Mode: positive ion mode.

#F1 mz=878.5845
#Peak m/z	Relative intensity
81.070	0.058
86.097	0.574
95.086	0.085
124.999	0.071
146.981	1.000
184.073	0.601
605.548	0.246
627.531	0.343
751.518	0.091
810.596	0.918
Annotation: Small ions: 95.086 C7H11+, 86.097 C5H12N+, 81.070 C6H9+. Formula: undetermined. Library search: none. Retention time: 817 s.

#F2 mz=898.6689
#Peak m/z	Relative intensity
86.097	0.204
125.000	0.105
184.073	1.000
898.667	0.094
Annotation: C54H93NO7P+; most likely C54H94NO8P as [M+H-H2O]+. No structure assigned. Retention time: 817 s.
Assigned peaks: 86.097 C5H12N+; 125.000 C2H6O4P+; 184.073 C5H15NO4P+; 898.667 precursor

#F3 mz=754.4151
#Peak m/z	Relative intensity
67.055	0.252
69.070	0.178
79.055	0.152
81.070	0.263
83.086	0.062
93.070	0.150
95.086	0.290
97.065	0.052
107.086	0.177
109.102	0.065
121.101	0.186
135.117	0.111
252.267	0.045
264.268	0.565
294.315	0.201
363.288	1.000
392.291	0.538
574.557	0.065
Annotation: Small ions: 135.117 C10H15+, 121.101 C9H13+, 109.102 C8H13+, 107.086 C8H11+, 97.065 C6H9O+, 95.086 C7H11+, 93.070 C7H9+, 83.086 C6H11+, 81.070 C6H9+, 79.055 C6H7+, 69.070 C5H9+, 67.055 C5H7+. Formula: undetermined. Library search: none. Retention time: 824 s.

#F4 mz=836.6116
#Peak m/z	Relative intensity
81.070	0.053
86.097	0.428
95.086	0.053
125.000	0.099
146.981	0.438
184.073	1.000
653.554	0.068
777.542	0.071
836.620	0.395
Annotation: Tentative composition C46H88NNaO8P+. Likely class: Glycerophospholipids. A better scan would help confirm this. Retention time: 826 s.
Assigned peaks: 81.070 C6H9+; 86.097 C5H12N+; 95.086 C7H11+; 146.981 C2H5NaO4P+; 777.542 C43H79NaO8P+ loss of C3H9N; 836.620 precursor

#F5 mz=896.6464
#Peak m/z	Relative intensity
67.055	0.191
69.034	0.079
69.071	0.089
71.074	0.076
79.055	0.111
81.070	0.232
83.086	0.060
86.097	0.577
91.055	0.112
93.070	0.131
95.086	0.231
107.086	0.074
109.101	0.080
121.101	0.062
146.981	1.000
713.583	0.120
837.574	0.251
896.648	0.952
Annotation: Probably PC O-44:7, C52H92NO7P, as [M+Na]+. Another ion of the same compound would help confirm this. Retention time: 827 s.
Assigned peaks: 67.055 C5H7+; 69.034 C4H5O+; 69.071 C5H9+; 79.055 C6H7+; 81.070 C6H9+; 83.086 C6H11+; 86.097 C5H12N+; 91.055 C7H7+; 93.070 C7H9+; 95.086 C7H11+; 107.086 C8H11+; 109.101 C8H13+; 121.101 C9H13+; 146.981 C2H5NaO4P+; 896.648 precursor

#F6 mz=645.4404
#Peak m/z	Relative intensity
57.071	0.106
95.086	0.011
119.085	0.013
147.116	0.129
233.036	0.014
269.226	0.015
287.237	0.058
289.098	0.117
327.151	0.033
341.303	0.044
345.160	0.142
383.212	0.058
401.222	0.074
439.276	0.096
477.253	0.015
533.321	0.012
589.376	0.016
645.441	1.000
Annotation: Small ions: 147.116 C11H15+, 119.085 C9H11+, 95.086 C7H11+, 57.071 C4H9+. Formula: undetermined. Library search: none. Retention time: 827 s.

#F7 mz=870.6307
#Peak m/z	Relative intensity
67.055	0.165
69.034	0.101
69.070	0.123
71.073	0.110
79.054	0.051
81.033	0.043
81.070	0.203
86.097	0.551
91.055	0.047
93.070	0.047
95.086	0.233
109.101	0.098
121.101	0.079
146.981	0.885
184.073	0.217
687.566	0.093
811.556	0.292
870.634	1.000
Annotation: Probably PC O-42:6, C50H90NO7P, as [M+Na]+. Another ion of the same compound would help confirm this. Retention time: 827 s.
Assigned peaks: 67.055 C5H7+; 69.034 C4H5O+; 69.070 C5H9+; 79.054 C6H7+; 81.033 C5H5O+; 81.070 C6H9+; 86.097 C5H12N+; 91.055 C7H7+; 93.070 C7H9+; 95.086 C7H11+; 109.101 C8H13+; 121.101 C9H13+; 146.981 C2H5NaO4P+; 870.634 precursor

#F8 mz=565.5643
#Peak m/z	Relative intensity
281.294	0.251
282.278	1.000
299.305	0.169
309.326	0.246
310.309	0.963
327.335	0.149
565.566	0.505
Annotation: Likely N-[2-(hexadecanoylamino)ethyl]octadecanamide, CCCCCCCCCCCCCCCCCC(=O)NCCNC(=O)CCCCCCCCCCCCCCC or a close isomer (C36H72N2O2, [M+H]+). Likely class: Fatty Acyls. Retention time: 828 s.
Candidates for C36H72N2O2 [M+H]+, with the chance of each: N-[2-(hexadecanoylamino)ethyl]octadecanamide, CCCCCCCCCCCCCCCCCC(=O)NCCNC(=O)CCCCCCCCCCCCCCC, p=0.73; other, p=0.27
Assigned peaks: 281.294 C18H37N2+; 282.278 C18H36NO+; 299.305 C18H39N2O+; 309.326 C20H41N2+; 565.566 precursor

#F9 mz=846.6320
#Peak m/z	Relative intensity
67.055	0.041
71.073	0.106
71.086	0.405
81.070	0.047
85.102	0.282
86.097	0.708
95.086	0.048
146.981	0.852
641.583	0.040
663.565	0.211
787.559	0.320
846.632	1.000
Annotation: Tentative composition C48H90NNaO7P+. Retention time: 833 s.
Assigned peaks: 67.055 C5H7+; 71.086 C5H11+; 81.070 C6H9+; 85.102 C6H13+; 86.097 C5H12N+; 95.086 C7H11+; 146.981 C2H5NaO4P+; 641.583 C41H78NaO3+; 787.559 C45H81NaO7P+ loss of C3H9N; 846.632 precursor

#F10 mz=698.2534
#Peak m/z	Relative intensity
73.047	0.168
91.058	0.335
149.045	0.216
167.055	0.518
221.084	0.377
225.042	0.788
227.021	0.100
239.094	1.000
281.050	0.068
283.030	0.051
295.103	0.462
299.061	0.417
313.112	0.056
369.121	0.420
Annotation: Likely siloxane background ion. Retention time: 836 s.

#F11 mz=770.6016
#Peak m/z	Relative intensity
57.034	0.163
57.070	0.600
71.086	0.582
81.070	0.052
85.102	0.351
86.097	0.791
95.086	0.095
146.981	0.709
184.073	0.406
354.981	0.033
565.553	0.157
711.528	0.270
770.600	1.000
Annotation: C42H86NNaO7P+; most likely C42H86NO7P as [M+Na]+. No structure assigned. Likely class: Glycerophospholipids. Retention time: 837 s.
Assigned peaks: 57.034 C3H5O+; 57.070 C4H9+; 71.086 C5H11+; 81.070 C6H9+; 85.102 C6H13+; 86.097 C5H12N+; 95.086 C7H11+; 146.981 C2H5NaO4P+; 711.528 C39H77NaO7P+ loss of C3H9N; 770.600 precursor

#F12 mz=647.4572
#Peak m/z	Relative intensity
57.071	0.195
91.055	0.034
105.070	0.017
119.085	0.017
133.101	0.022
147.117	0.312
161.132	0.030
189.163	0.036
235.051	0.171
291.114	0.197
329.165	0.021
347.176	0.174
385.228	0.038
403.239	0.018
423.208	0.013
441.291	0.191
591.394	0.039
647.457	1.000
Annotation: Tentatively Irgafos 168, CC(C)(C)c1ccc(OP(Oc2ccc(C(C)(C)C)cc2C(C)(C)C)Oc2ccc(C(C)(C)C)cc2C(C)(C)C)c(C(C)(C)C)c1 (C42H63O3P, [M+H]+). Likely class: Benzene and substituted derivatives. Retention time: 840 s.
Candidates for C42H63O3P [M+H]+, with the chance of each: Irgafos 168, CC(C)(C)c1ccc(OP(Oc2ccc(C(C)(C)C)cc2C(C)(C)C)Oc2ccc(C(C)(C)C)cc2C(C)(C)C)c(C(C)(C)C)c1, p=0.51; tris(3,5-ditert-butylphenyl) phosphite, CC(C)(C)c1cc(OP(Oc2cc(C(C)(C)C)cc(C(C)(C)C)c2)Oc2cc(C(C)(C)C)cc(C(C)(C)C)c2)cc(C(C)(C)C)c1, p=0.07; other, p=0.42
Assigned peaks: 57.071 C4H9+; 91.055 C7H7+; 105.070 C8H9+; 119.085 C9H11+; 133.101 C10H13+; 147.117 C11H15+; 161.132 C12H17+; 189.163 C14H21+; 235.051 C12H12O3P+; 291.114 C16H20O3P+; 347.176 C20H28O3P+; 403.239 C24H36O3P+; 423.208 C26H32O3P+; 591.394 C38H56O3P+ loss of C4H8; 647.457 precursor

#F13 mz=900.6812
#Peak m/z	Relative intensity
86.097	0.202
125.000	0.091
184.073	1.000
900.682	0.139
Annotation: Tentative composition C52H96NNaO7P+. Another ion of the same compound would help confirm this. Retention time: 840 s.
Assigned peaks: 86.097 C5H12N+; 900.682 precursor

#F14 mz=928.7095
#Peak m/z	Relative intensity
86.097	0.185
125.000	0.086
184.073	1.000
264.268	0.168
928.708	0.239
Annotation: Probably PC 48:6, C56H100NO8P, as [M+H-H2O]+. Retention time: 848 s.
Assigned peaks: 86.097 C5H12N+; 125.000 C2H6O4P+; 184.073 C5H15NO4P+; 264.268 C18H34N+; 928.708 precursor

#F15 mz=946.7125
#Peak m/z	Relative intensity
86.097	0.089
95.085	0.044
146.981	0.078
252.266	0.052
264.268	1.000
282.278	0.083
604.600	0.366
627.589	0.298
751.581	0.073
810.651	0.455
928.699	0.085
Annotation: Ion formula C52H100NO13+; adduct and structure open. A better scan would help confirm this. Retention time: 850 s.

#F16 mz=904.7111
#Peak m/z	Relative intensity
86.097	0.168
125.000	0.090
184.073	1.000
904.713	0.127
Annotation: C54H99NO7P+; most likely C54H98NO7P as [M+H]+. No structure assigned. Retention time: 853 s.
Assigned peaks: 86.097 C5H12N+; 125.000 C2H6O4P+; 184.073 C5H15NO4P+; 904.713 precursor

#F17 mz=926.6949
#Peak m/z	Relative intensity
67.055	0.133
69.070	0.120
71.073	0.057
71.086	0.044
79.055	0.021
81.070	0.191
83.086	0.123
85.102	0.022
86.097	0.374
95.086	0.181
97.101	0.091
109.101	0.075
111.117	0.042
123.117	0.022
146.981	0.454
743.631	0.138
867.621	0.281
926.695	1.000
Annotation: Probably PC O-46:6, C54H98NO7P, as [M+Na]+. Another ion of the same compound would help confirm this. Retention time: 854 s.
Assigned peaks: 67.055 C5H7+; 69.070 C5H9+; 71.086 C5H11+; 79.055 C6H7+; 81.070 C6H9+; 83.086 C6H11+; 85.102 C6H13+; 86.097 C5H12N+; 95.086 C7H11+; 97.101 C7H13+; 109.101 C8H13+; 111.117 C8H15+; 123.117 C9H15+; 146.981 C2H5NaO4P+; 867.621 C51H89NaO7P+ loss of C3H9N; 926.695 precursor

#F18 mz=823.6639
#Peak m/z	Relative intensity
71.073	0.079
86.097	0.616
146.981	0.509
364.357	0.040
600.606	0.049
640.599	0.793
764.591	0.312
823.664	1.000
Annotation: C46H93N2NaO6P+; most likely C46H93N2O6P as [M+Na]+. No structure assigned. Likely class: Sphingolipids. Retention time: 857 s.
Assigned peaks: 86.097 C5H12N+; 146.981 C2H5NaO4P+; 640.599 C41H79NNaO2+; 764.591 C43H84NNaO6P+ loss of C3H9N; 823.664 precursor

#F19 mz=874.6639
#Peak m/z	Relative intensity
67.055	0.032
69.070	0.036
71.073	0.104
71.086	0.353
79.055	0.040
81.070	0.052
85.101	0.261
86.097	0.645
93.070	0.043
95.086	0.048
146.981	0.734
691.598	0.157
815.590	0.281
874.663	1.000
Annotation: Tentative composition C50H94NNaO7P+. Retention time: 857 s.
Assigned peaks: 67.055 C5H7+; 69.070 C5H9+; 71.086 C5H11+; 79.055 C6H7+; 81.070 C6H9+; 85.101 C6H13+; 86.097 C5H12N+; 93.070 C7H9+; 95.086 C7H11+; 146.981 C2H5NaO4P+; 815.590 C47H85NaO7P+ loss of C3H9N; 874.663 precursor

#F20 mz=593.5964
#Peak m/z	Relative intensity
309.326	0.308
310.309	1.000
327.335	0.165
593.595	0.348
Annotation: Ion formula C38H77N2O2+; adduct and structure open. Retention time: 860 s.

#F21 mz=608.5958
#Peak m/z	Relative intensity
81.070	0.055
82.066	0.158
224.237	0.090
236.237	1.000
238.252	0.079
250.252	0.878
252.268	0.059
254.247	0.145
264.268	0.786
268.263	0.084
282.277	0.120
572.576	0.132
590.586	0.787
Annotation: C39H78NO3+; most likely C39H77NO3 as [M+H]+. No structure assigned. Likely class: Sphingolipids. Retention time: 861 s.
Assigned peaks: 81.070 C6H9+; 82.066 C5H8N+; 224.237 C15H30N+; 236.237 C16H30N+; 250.252 C17H32N+; 252.268 C17H34N+; 254.247 C16H32NO+; 264.268 C18H34N+; 268.263 C17H34NO+; 572.576 C39H74NO+ loss of 2 H2O; 590.586 C39H76NO2+ loss of H2O

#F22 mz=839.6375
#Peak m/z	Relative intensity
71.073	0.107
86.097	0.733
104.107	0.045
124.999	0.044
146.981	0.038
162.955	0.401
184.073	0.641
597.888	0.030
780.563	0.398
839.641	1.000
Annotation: Small ions: 104.107 C5H14NO+, 86.097 C5H12N+. Formula: undetermined. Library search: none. Retention time: 861 s.

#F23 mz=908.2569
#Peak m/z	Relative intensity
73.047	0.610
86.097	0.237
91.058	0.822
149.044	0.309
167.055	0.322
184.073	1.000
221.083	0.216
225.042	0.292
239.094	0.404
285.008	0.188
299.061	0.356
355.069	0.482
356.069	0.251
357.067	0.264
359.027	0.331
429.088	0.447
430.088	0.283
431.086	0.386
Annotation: Likely siloxane background ion. Retention time: 865 s.

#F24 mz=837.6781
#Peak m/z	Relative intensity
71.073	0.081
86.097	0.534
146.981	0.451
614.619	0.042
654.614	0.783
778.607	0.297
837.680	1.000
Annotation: Probably SM 42:1;O2, C47H95N2O6P, as [M+Na]+. Retention time: 868 s.
Assigned peaks: 86.097 C5H12N+; 146.981 C2H5NaO4P+; 614.619 C40H81NNaO+; 654.614 C42H81NNaO2+; 778.607 C44H86NNaO6P+ loss of C3H9N; 837.680 precursor

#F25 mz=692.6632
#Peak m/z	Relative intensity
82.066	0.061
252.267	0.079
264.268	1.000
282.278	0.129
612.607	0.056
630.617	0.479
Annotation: Small ions: 82.066 C5H8N+. Ranked ion formulas (unconfirmed): C43H86N3O3+ (score 0.21, explains 89%). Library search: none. Retention time: 868 s.

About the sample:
Organism or sample type: Homo sapiens
MS platform: Q-Exactive HF
Treatment: after mindfulness training
Time: after training
Study: Metabolomic and lipidomic analysis of mindfulness treatment
